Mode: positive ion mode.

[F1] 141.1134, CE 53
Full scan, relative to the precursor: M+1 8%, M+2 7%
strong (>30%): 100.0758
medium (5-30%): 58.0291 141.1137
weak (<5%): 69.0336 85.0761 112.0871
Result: Ion formula probably C6H13N4+. A better scan would help confirm this. Observed at 1583 s.

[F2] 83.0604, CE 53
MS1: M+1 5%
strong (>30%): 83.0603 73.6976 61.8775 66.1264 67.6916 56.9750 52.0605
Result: The ion is C4H7N2+. A better scan would help confirm this. Some main peaks are unassigned, so the spectrum may be mixed. Observed at 1585 s.

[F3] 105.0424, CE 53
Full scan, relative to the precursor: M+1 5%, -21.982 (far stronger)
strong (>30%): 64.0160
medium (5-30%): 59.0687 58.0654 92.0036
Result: Ion formula probably C4H6N2Na+. A better scan would help confirm this. (p = 0.69). Observed at 1585 s.

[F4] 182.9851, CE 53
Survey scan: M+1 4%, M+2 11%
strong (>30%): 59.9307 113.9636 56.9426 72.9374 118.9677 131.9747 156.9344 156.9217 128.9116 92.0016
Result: Likely inorganic or metal-containing ion. (p = 0.80). Observed at 1586 s.

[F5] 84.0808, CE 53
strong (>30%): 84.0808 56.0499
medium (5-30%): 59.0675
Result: Ion C5H10N+, likely [M+H]+ of C5H9N; structure open. A better scan would help confirm this. (p = 0.71) The spectrum may be mixed. Observed at 1586 s.
Candidates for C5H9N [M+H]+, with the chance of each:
Pentanenitrile, CCCCC#N (29%)
2-Methylbutyronitrile, CCC(C)C#N (3%)
none of these (68%)

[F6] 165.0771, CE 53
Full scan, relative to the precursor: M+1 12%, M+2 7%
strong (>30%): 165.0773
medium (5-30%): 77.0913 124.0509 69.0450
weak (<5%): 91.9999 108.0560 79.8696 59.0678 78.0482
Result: Ion formula probably C7H9N4O+. Observed at 1586 s.

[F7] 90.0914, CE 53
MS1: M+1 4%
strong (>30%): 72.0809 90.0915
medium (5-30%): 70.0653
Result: [M+H]+ of C4H11NO, probably Dimethylethanolamine, CN(C)CCO. (p = 0.77). Observed at 1588 s.
Candidates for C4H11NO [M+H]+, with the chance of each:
Dimethylethanolamine, CN(C)CCO (77%)
none of these (23%)

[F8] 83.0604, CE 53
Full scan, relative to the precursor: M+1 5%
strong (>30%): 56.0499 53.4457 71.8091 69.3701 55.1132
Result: The ion is C4H7N2+. A better scan would help confirm this. Some main peaks are unassigned, so the spectrum may be mixed. Observed at 1588 s.

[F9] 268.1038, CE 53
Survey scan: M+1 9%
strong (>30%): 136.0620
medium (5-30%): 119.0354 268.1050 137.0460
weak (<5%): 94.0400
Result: Assigned ions: 137.0460 C5H5N4O+, 136.0620 C5H6N5+, 119.0354 C5H3N4+. [M+H]+ of C10H13N5O4, probably Adenosine, Nc1ncnc2c1ncn2C1OC(CO)C(O)C1O. (p = 0.84). Observed at 1589 s.
Candidates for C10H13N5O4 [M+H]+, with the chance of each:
Adenosine, Nc1ncnc2c1ncn2C1OC(CO)C(O)C1O (84%)
none of these (16%)

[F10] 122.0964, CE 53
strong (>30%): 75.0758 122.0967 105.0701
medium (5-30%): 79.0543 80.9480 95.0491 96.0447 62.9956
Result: Fragment formulas: 105.0701 C8H9+, 79.0543 C6H7+. The ion is C8H12N+. The spectrum may be mixed. Observed at 1589 s.

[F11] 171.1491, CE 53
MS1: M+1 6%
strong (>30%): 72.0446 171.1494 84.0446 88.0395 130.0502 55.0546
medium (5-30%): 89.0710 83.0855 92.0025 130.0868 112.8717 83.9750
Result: Main product ions: 84.0446 C4H6NO+, 72.0446 C3H6NO+. [M+H]+ of C9H18N2O; best candidate, uncertain: 3-Cyclohexyl-1,1-dimethylurea, CN(C)C(=O)NC1CCCCC1. (p = 0.59). Observed at 1589 s.
Candidates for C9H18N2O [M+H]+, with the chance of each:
3-Cyclohexyl-1,1-dimethylurea, CN(C)C(=O)NC1CCCCC1 (59%)
N,N,4,4,6-pentamethyl-5,6-dihydro-1,3-oxazin-2-amine, CC1CC(C)(C)N=C(N(C)C)O1 (10%)
none of these (31%)

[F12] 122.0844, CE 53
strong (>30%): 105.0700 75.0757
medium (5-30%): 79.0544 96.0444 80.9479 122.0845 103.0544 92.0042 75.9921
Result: Fragments with one fitting formula: 79.0544 C6H7+. The spectrum may be mixed. Observed at 1589 s.

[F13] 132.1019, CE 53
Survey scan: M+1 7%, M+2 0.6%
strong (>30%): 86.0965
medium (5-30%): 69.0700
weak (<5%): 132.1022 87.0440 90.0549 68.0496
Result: Fragment formulas: 90.0549 C3H8NO2+, 87.0440 C4H7O2+, 86.0965 C5H12N+, 69.0700 C5H9+. Tentatively Isoleucine, CCC(C)C(N)C(=O)O or a related isomer (C6H13NO2, [M+H]+). (p = 0.52). Observed at 1592 s.
Candidates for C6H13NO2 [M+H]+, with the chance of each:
Isoleucine, CCC(C)C(N)C(=O)O (34%)
Leucine, CC(C)CC(N)C(=O)O (9%)
Norleucine, CCCCC(N)C(=O)O (3%)
none of these (54%)

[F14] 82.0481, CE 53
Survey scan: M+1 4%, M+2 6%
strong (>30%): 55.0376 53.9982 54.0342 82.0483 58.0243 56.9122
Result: The ion is C4H5N2+. What was isolated is the M+1 isotope of that ion. Observed at 1592 s.

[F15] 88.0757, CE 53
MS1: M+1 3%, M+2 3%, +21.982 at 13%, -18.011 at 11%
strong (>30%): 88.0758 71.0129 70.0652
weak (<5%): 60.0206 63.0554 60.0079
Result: Ion C4H10NO+, likely [M+H]+ of C4H9NO; structure open. Observed at 1592 s.

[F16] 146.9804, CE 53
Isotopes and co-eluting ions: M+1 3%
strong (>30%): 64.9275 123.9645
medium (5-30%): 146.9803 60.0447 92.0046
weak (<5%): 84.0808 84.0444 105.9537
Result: Likely inorganic or metal-containing ion. (p = 0.80). Observed at 1595 s.

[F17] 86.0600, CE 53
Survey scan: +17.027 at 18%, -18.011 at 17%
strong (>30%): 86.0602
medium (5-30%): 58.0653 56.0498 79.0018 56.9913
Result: Fragments: 58.0653 C3H8N+, 56.0498 C3H6N+. Ion C4H8NO+, likely [M+H]+ of C4H7NO; structure open. (p = 0.75). Observed at 1596 s.
Candidates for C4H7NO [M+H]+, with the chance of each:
2-methylaziridine-1-carbaldehyde, CC1CN1C=O (6%)
2-(methylamino)cyclopropan-1-one, CNC1CC1=O (4%)
none of these (90%)

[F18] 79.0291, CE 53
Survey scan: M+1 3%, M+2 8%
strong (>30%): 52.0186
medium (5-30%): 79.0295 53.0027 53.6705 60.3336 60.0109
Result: Ion C4H3N2+, likely [M+H]+ of C4H2N2; structure open. (p = 0.77). Observed at 1598 s.
Candidates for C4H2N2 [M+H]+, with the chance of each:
fumaronitrile, N#CC=CC#N (13%)
2,6-diazabicyclo[2.2.0]hexa-1(6),2,4-triene, c1nc2ncc1-2 (3%)
none of these (84%)

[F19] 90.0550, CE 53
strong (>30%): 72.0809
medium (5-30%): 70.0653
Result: The ion is C3H8NO2+. Some main peaks are unassigned, so the spectrum may be mixed. The spectrum may be mixed. Observed at 1601 s.

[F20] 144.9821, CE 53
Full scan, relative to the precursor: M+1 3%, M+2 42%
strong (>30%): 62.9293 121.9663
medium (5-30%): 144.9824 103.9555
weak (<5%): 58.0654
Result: Likely inorganic or metal-containing ion. (p = 0.80). Observed at 1601 s.

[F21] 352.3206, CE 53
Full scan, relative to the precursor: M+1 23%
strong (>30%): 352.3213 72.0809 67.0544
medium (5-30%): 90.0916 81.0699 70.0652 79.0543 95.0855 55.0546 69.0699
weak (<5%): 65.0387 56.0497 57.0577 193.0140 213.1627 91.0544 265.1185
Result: Fragments: 72.0809 C4H10N+, 67.0544 C5H7+. Tentatively 2-(dimethylamino)ethyl (9Z,12Z)-octadeca-9,12-dienoate, CCCCCC=CCC=CCCCCCCCC(=O)OCCN(C)C or a related isomer (C22H41NO2, [M+H]+). (p = 0.56). Observed at 1601 s.
Candidates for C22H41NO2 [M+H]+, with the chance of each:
2-(dimethylamino)ethyl (9Z,12Z)-octadeca-9,12-dienoate, CCCCCC=CCC=CCCCCCCCC(=O)OCCN(C)C (56%)
N-(1-hydroxybutan-2-yl)octadeca-9,12-dienamide, CCCCCC=CCC=CCCCCCCCC(=O)NC(CC)CO (5%)
none of these (39%)

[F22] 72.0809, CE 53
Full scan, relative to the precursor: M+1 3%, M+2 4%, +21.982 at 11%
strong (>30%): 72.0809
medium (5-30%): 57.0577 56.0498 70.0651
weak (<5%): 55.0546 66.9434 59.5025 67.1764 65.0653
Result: Fragments: 56.0498 C3H6N+, 55.0546 C4H7+. The ion is C4H10N+. (p = 1.00). Observed at 1602 s.

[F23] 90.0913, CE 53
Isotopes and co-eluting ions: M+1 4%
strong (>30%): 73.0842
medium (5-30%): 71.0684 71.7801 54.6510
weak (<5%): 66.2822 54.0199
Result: Ion formula probably C4H12NO+. Some main peaks are unassigned, so the spectrum may be mixed. Observed at 1602 s.

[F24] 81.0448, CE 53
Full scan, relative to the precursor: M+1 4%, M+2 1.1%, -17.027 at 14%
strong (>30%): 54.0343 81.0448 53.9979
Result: Ion C4H5N2+, likely [M+H]+ of C4H4N2; structure open. (p = 0.88). Observed at 1604 s.
Candidates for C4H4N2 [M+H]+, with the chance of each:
Pyrimidine, c1cncnc1 (29%)
Pyridazine, c1ccnnc1 (7%)
Pyrazine, c1cnccn1 (7%)
none of these (57%)

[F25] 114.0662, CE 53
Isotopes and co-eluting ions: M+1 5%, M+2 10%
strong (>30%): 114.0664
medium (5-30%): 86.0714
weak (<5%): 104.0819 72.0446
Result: Main product ions: 86.0714 C3H8N3+, 72.0446 C3H6NO+. [M+H]+ of C4H7N3O, probably Creatinine, CN1CC(=O)NC1=N. (p = 0.71). Observed at 1604 s.
Candidates, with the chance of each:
Creatinine, CN1CC(=O)NC1=N as [M+H]+ (71%)
Creatine, CN(CC(=O)O)C(=N)N as [M+H-H2O]+ (5%)
none of these (24%)

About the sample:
MS platform: Thermo Q Exactive Orbitrap
Run type: pooled QC
This injection: chromatography: HILIC; Merck SeQuant ZIC-HILIC (150 x 2.1 mm, 5 µm); material: Duodenum; sample source: Quality Control
Study: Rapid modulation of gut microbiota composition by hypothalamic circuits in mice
